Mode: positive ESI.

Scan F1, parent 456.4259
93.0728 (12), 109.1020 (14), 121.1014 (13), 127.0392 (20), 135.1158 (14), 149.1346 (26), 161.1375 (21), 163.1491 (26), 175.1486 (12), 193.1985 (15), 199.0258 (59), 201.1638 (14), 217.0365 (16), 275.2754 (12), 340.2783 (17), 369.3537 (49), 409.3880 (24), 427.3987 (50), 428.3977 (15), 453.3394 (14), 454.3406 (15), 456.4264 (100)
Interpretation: Fragments with one fitting formula: 163.1491 C12H19+, 121.1014 C9H13+, 109.1020 C8H13+. RT = 494 s

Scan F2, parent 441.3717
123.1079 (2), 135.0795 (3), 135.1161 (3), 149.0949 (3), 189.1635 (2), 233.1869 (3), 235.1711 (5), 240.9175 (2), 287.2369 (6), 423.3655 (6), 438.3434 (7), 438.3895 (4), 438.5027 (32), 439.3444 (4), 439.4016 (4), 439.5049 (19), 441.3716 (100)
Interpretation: Tentative composition C30H49O2+. This scan alone may not settle the call. RT = 536 s

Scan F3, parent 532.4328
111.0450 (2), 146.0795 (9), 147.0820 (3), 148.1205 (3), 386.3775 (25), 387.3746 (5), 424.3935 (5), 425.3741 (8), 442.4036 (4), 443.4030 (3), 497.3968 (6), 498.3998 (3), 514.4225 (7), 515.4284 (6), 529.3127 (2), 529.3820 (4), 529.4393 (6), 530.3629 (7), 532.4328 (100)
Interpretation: Ranked ion formulas (unconfirmed): C33H58NO4+ (score 0.67, explains 66%). If right, neutral C33H57NO4, [M+H]+. Assuming C33H58NO4+: fragment formulas: 514.4225 C33H56NO3+, 497.3968 C33H53O3+, 443.4030 C27H55O4+, 442.4036 C30H52NO+, 425.3741 C30H49O+, 424.3935 C30H50N+, 386.3775 C27H48N+, 146.0795 C6H12NO3+, 111.0450 C6H7O2+. Neutral losses: H2O to 514.4225, H2O + NH3 to 497.3968. RT = 541 s

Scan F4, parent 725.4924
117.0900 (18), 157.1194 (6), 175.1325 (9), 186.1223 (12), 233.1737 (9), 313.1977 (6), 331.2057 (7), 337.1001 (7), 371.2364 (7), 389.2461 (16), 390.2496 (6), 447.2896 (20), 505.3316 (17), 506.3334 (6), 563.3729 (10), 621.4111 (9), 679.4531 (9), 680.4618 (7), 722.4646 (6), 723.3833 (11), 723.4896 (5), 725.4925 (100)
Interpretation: Neutral losses: CH3NO to 680.4618, C2H6O to 679.4531. RT = 554 s

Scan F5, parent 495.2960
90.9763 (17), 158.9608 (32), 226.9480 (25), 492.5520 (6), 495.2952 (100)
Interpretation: Tentative composition C29H45NaO3P+. This ion alone may not settle the call. RT = 559 s

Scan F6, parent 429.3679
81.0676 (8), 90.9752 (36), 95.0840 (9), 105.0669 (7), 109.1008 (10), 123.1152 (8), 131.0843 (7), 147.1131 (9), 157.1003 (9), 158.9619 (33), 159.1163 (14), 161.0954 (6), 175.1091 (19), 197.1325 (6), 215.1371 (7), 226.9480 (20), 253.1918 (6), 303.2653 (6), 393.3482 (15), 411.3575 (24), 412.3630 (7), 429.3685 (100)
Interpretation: Ion C29H49O2+, likely [M+H]+ of C29H48O2; structure open. Likely class: Steroids and steroid derivatives. RT = 566 s.
Fragment ions: 429.3685 precursor; 411.3575 C29H47O+ (loss of H2O); 393.3482 C29H45+ (loss of 2 H2O); 303.2653 C21H35O+ (loss of C8H14O); 197.1325 C15H17+; 175.1091 C12H15O+; 161.0954 C11H13O+; 159.1163 C12H15+; 157.1003 C12H13+; 131.0843 C10H11+; 123.1152 C9H15+; 109.1008 C8H13+; 95.0840 C7H11+
Possible structures for C29H48O2 [M+H]+ (probability): CCC(CCC(C)C1CCC2C3C(=O)C=C4CC(O)CCC4(C)C3CCC12C)C(C)C, p=47%; CCC(CCC(C)C1CCC2C3C(C=O)=C4CC(O)CCC4(C)C3CCC12C)C(C)C, p=7%; Stigmastane-3,6-dione, CCC(CCC(C)C1CCC2C3CC(=O)C4CC(=O)CCC4(C)C3CCC12C)C(C)C, p=4%; other, p=42%

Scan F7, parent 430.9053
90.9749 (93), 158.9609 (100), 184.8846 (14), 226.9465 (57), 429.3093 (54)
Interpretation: Reads as inorganic or metal-containing ion. RT = 587 s

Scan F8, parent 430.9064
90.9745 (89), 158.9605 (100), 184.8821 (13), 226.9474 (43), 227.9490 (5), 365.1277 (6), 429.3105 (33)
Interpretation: Reads as inorganic or metal-containing ion. RT = 598 s

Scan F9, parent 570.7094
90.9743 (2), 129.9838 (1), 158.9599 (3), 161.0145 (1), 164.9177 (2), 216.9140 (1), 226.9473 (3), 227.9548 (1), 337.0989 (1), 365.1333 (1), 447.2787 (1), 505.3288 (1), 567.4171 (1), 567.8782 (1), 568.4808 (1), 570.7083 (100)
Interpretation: Reads as inorganic or metal-containing ion. This scan alone may not settle the call. RT = 598 s

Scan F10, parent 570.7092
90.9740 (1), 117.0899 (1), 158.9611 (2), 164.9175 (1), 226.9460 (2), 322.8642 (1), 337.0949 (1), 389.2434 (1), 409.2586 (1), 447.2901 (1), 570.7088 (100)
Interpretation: Reads as inorganic or metal-containing ion. This scan alone may not settle the call. RT = 599 s

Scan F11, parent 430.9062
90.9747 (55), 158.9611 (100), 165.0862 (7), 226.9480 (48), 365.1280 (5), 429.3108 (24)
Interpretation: Reads as inorganic or metal-containing ion. RT = 604 s

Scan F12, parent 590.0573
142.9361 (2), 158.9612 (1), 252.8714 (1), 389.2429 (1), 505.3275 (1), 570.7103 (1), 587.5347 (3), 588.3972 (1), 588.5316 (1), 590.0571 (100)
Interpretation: Reads as inorganic or metal-containing ion. This scan alone may not settle the call. RT = 611 s

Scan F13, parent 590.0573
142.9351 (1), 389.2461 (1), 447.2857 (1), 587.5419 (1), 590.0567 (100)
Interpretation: Reads as inorganic or metal-containing ion. RT = 612 s

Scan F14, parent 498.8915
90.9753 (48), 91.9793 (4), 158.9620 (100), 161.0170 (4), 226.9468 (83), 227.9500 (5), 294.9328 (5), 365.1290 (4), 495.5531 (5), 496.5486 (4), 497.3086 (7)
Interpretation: Reads as inorganic or metal-containing ion. RT = 628 s

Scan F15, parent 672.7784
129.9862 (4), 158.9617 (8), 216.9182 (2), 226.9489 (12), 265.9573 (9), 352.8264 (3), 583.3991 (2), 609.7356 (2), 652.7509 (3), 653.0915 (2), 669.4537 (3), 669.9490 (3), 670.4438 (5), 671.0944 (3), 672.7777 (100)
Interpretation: Reads as inorganic or metal-containing ion. RT = 632 s

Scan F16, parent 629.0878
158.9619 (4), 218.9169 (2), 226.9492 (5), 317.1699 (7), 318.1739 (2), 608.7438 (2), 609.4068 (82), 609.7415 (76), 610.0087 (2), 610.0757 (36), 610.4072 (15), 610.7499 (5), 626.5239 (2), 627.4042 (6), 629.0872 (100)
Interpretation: Reads as inorganic or metal-containing ion. This scan alone may not settle the call. RT = 634 s

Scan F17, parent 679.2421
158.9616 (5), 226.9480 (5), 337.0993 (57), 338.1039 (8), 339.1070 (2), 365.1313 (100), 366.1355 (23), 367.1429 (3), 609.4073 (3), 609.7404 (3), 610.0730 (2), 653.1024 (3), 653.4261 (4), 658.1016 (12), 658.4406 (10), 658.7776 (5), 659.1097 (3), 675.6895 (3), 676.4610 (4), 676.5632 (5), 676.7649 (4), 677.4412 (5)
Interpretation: Ranked ion formulas (unconfirmed): C36H39O13+ (score 0.19, explains 45%). RT = 636 s

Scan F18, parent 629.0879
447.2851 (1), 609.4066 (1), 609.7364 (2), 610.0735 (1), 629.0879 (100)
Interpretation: Reads as inorganic or metal-containing ion. This scan alone may not settle the call. RT = 639 s

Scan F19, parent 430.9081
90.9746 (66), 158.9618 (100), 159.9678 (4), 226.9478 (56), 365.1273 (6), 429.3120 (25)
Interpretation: Reads as inorganic or metal-containing ion. RT = 639 s

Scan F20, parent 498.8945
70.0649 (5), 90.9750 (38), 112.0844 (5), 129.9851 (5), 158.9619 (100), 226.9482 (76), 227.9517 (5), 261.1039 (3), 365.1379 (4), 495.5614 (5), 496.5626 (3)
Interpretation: Reads as inorganic or metal-containing ion. RT = 640 s

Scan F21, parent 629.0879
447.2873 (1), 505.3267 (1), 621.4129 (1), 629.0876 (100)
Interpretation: Reads as inorganic or metal-containing ion. This scan alone may not settle the call. RT = 640 s

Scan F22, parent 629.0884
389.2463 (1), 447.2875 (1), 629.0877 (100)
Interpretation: Reads as inorganic or metal-containing ion. This scan alone may not settle the call. RT = 642 s

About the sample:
Species: Homo sapiens
Acquired on: impact
Preparation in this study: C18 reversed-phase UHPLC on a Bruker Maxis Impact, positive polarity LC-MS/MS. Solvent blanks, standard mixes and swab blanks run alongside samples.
Material: Stool
Method: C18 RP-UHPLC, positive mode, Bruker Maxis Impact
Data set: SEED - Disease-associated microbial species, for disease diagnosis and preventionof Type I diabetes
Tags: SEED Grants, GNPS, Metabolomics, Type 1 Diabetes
